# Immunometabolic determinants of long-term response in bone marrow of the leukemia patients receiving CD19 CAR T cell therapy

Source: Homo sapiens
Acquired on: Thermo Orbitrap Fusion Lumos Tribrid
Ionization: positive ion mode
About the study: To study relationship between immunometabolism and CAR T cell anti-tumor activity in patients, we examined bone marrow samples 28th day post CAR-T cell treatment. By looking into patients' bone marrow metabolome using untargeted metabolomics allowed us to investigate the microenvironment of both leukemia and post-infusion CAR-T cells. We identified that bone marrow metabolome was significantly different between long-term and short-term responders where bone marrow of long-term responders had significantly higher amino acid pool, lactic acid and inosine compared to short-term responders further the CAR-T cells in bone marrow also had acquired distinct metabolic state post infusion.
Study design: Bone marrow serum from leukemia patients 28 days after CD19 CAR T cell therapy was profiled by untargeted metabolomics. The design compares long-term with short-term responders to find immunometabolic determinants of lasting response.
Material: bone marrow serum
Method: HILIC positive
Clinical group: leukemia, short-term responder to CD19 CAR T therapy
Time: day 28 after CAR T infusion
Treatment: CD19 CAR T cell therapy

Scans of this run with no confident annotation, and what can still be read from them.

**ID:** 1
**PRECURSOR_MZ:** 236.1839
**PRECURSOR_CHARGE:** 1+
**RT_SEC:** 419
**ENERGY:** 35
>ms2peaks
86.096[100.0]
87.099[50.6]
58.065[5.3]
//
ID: Ion C14H23N2O+, likely [M+H]+ of C14H22N2O; structure open. What was isolated is the M+1 isotope of that ion.

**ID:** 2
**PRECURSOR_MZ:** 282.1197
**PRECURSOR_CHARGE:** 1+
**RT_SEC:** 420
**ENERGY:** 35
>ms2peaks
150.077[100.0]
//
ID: Neutral losses: C5H8O4 to 150.077. Ion formula C11H16N5O4+; adduct and structure open. Likely class: Purine nucleosides. This scan alone may not settle the call.

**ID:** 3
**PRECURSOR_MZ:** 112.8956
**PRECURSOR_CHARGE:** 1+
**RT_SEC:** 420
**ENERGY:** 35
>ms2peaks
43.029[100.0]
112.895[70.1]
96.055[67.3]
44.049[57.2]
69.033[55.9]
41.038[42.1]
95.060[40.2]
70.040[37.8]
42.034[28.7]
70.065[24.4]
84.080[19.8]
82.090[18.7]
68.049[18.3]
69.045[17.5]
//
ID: No formula scored well. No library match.

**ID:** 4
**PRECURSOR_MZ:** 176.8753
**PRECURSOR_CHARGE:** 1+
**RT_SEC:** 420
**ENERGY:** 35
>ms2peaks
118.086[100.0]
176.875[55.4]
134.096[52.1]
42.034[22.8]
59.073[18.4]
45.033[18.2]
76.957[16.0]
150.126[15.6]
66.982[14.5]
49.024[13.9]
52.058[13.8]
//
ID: No formula scored well. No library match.

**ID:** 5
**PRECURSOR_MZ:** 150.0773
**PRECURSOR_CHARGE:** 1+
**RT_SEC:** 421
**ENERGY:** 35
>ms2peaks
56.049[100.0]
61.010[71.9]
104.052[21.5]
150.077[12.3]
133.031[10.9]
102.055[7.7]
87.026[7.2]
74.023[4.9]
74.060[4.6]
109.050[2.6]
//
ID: Ion formula C6H8N5+; adduct and structure open. Possibly formed in the source. The spectrum may be mixed.

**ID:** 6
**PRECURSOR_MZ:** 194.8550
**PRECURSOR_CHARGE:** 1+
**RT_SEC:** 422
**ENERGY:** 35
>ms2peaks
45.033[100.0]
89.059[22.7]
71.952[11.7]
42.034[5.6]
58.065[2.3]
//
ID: No formula scored well. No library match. The spectrum may be mixed.

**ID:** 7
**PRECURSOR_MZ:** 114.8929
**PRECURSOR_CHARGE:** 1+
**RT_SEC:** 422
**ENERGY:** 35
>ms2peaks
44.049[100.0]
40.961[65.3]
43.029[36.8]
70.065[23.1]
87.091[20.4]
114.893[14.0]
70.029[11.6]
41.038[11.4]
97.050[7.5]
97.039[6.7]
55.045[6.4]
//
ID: No formula scored well. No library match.

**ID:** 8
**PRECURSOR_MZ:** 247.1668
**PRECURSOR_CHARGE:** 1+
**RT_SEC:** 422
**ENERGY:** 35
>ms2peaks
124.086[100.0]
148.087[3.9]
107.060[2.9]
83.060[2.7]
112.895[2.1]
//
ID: Best ion formula, uncertain: C12H19N6+.

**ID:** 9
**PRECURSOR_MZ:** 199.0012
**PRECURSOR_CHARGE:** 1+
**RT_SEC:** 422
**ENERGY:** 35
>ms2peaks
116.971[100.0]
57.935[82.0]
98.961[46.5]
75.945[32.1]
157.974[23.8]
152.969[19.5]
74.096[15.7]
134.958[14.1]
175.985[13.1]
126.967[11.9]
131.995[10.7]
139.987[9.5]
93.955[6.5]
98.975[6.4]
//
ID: Likely inorganic or metal-containing ion.

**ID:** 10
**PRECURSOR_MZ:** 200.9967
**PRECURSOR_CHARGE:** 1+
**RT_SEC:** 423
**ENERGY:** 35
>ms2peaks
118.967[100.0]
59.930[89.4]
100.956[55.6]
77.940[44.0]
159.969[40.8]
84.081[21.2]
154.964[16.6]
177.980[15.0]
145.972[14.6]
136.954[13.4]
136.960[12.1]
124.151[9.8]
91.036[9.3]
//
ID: Likely inorganic or metal-containing ion.

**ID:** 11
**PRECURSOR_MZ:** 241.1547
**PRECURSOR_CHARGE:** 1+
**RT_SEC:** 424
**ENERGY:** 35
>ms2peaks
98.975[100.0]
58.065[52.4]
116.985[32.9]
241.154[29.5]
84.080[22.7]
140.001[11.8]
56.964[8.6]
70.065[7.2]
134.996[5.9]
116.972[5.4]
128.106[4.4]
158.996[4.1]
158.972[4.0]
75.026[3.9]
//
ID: Fragments with one fitting formula: 84.080 C5H10N+, 70.065 C4H8N+, 58.065 C3H8N+. Often a marker: 84.080 (lysine or pipecolate immonium); isomers are possible. No formula scored well. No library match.

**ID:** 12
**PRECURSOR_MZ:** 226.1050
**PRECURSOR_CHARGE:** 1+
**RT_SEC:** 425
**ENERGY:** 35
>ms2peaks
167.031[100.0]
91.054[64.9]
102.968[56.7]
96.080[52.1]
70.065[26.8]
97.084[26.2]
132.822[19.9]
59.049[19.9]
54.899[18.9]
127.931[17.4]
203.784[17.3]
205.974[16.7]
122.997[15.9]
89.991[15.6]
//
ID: Neutral losses: C3H9N to 167.031. [M+Na]+ of C9H17NO4; best candidate, uncertain: Acetylcarnitine, CC(=O)OC(CC(=O)O)C[N+](C)(C)C.
Candidates, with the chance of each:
  Acetylcarnitine, CC(=O)OC(CC(=O)O)C[N+](C)(C)C as [M+Na]+ (0.56)
  C[N+](C)(C)CC(CC(=O)[O-])CC(=O)O as [M+Na]+ (in silico) (0.03)
  not listed (0.41)

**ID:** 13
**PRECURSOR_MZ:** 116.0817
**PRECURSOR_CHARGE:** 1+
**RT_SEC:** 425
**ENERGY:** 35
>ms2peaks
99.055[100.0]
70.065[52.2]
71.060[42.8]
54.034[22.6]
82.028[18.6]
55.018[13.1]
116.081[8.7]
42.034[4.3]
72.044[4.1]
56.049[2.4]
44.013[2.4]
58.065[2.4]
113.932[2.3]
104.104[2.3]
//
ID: Neutral losses: NH3 to 99.055, CH3NO to 71.060. [M+H]+ of C4H9N3O; best candidate, uncertain: 4-amino-4-iminobutanamide, N=C(N)CCC(N)=O.
Candidates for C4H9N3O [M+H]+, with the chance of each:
  4-amino-4-iminobutanamide, N=C(N)CCC(N)=O (0.58)
  not listed (0.42)

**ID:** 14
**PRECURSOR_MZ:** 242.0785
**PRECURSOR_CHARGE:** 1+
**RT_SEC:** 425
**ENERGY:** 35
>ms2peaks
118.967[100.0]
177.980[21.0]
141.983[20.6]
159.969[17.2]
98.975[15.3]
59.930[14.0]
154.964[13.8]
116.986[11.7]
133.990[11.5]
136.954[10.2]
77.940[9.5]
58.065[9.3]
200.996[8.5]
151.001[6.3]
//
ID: Ion formula C9H17KNO4+; adduct and structure open. Another ion of the same compound would help confirm this. Some main peaks are unassigned, so the spectrum may be mixed.

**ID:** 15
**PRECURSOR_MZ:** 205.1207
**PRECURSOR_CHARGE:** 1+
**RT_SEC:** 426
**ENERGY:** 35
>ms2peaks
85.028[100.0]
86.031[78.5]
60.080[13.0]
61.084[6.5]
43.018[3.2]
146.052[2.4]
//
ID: Fragments with one fitting formula: 85.028 C4H5O2+, 60.080 C3H10N+. Often a marker: 85.028 (the acylcarnitine marker); isomers are possible. No formula scored well. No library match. The spectrum may be mixed.

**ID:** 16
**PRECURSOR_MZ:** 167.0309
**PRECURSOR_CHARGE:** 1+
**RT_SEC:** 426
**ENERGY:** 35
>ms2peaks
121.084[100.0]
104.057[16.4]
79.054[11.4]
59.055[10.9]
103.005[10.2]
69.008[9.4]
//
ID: No formula scored well. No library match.

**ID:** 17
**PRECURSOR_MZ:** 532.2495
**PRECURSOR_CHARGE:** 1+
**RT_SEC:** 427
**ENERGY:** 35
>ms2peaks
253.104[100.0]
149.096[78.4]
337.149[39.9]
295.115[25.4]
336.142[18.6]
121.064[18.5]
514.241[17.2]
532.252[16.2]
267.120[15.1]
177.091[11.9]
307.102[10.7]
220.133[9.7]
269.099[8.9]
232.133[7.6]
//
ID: Fragments with one fitting formula: 149.096 C10H13O+, 121.064 C8H9O+. Formula candidates: C30H37F3NO2S+ (95% of fragment height). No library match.

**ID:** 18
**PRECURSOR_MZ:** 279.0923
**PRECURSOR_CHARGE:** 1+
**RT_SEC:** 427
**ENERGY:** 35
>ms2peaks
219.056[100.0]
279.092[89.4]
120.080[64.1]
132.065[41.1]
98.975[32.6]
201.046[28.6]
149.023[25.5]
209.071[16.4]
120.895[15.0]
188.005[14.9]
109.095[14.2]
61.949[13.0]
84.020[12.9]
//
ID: Fragments with one fitting formula: 120.080 C8H10N+. Often a marker: 120.080 (phenylalanine immonium); isomers are possible. No formula scored well. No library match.

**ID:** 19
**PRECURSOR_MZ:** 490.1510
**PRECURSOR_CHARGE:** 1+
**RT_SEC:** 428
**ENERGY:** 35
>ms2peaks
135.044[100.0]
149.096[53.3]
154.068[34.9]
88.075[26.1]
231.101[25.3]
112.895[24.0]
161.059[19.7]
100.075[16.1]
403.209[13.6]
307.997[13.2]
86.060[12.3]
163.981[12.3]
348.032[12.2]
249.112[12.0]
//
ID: Fragments with one fitting formula: 149.096 C10H13O+, 100.075 C5H10NO+, 88.075 C4H10NO+. No formula scored well. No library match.

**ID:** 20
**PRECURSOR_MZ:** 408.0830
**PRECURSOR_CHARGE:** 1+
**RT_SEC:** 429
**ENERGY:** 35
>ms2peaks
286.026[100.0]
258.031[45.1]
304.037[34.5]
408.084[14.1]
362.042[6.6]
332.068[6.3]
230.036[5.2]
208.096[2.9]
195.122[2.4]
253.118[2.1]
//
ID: Tentatively CCOC(=O)c1c(COCC(=O)O)nc(C)c(C(=O)O)c1-c1ccccc1Cl or a related isomer (C19H18ClNO7, [M+H]+). Likely class: Benzene and substituted derivatives.
Candidates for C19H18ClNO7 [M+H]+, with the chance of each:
  CCOC(=O)c1c(COCC(=O)O)nc(C)c(C(=O)O)c1-c1ccccc1Cl (0.40)
  CCOC(=O)c1c(C)nc(CO)c(C(=O)OCC(=O)O)c1-c1ccccc1Cl (in silico) (0.03)
  not listed (0.57)

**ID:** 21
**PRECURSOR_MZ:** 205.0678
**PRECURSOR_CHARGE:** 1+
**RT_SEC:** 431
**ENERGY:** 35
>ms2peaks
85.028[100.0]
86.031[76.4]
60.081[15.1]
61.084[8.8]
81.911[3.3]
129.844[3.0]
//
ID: Likely Mannitol, OCC(O)C(O)C(O)C(O)CO or a close isomer (C6H14O6, [M+Na]+). The spectrum may be mixed.
Candidates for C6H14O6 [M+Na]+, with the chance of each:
  Mannitol, OCC(O)C(O)C(O)C(O)CO (0.82)
  not listed (0.18)

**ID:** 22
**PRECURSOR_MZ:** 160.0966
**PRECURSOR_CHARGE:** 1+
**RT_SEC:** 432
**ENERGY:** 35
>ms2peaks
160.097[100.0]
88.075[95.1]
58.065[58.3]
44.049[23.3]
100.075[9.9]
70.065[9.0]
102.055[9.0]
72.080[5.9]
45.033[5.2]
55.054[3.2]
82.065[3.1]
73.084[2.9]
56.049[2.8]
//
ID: Neutral losses: C2H4O2 to 100.075. [M+H]+ of C7H13NO3; best candidate, uncertain: Betonicine, C[N+]1(C)CC(O)CC1C(=O)[O-].
Candidates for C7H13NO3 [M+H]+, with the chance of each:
  Betonicine, C[N+]1(C)CC(O)CC1C(=O)[O-] (0.55)
  not listed (0.45)

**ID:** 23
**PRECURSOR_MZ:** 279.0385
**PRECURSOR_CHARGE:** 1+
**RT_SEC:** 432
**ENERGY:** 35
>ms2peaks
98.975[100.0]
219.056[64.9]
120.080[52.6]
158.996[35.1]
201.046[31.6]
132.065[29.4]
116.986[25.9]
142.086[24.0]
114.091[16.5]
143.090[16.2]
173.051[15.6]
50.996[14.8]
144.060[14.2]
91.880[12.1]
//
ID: Neutral losses: C6H10O5 to 116.986, C6H12O6 to 98.975. Fragments with one fitting formula: 142.086 C7H12NO2+, 132.065 C5H10NO3+, 114.091 C6H12NO+. No formula scored well. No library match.

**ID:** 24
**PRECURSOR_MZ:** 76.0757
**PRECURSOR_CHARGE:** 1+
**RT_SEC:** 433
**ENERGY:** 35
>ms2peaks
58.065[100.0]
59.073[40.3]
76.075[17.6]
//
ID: Neutral losses: H2O to 58.065. Ion formula C3H10NO+; adduct and structure open. Likely class: Organonitrogen compounds. Possibly formed in the source.

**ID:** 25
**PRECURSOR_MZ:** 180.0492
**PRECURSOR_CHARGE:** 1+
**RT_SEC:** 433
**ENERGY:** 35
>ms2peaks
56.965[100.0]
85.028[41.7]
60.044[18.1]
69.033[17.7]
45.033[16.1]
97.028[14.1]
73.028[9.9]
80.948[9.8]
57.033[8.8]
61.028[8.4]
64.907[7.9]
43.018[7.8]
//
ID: Ion formula C4H7N5NaO2+; adduct and structure open. Another ion of the same compound would help confirm this.

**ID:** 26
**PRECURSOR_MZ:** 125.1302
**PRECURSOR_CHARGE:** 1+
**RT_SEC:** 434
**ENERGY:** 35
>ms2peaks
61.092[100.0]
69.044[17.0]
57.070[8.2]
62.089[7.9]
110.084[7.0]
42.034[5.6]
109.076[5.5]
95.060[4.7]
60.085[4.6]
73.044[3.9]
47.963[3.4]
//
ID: No formula scored well. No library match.

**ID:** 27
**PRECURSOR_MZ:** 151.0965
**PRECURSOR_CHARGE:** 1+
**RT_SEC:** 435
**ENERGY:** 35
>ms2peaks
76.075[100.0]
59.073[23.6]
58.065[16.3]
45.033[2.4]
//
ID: Best ion formula, uncertain: C6H15O4+. Some main peaks are unassigned, so the spectrum may be mixed. The spectrum may be mixed.

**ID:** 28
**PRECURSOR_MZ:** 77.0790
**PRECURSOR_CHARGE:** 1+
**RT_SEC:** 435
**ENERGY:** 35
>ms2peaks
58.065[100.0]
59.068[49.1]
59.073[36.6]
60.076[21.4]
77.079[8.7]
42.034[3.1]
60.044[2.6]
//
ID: [M+H]+ of C3H9NO, probably Trimethylamine N-oxide, C[N+](C)(C)[O-]. Likely class: Organonitrogen compounds. What was isolated is the M+1 isotope of that ion.

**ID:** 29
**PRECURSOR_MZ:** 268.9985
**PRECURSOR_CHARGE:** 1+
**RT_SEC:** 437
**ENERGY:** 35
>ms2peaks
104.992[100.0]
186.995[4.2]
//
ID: Probably not a sample metabolite as such: salt cluster ion, C6H9O6Na4+.
